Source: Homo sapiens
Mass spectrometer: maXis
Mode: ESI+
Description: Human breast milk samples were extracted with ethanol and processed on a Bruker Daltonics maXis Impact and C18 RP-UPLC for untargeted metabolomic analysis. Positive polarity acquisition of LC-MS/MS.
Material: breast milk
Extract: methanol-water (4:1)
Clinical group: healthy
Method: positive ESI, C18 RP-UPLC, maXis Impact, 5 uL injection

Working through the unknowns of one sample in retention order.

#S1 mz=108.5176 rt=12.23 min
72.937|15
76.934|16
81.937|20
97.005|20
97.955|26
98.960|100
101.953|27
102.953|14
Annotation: Likely inorganic or metal-containing ion.

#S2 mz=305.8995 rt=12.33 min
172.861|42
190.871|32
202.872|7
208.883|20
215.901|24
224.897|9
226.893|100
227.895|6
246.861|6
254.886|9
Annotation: Likely inorganic or metal-containing ion.

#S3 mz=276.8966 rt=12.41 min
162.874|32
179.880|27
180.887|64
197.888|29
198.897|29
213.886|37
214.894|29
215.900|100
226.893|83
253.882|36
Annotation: Likely inorganic or metal-containing ion.

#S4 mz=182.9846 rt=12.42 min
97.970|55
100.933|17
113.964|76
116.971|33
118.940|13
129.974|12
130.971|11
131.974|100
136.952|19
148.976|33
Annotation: Likely inorganic or metal-containing ion.

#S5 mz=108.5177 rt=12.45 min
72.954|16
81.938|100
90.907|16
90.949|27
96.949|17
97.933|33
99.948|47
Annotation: Likely inorganic or metal-containing ion.
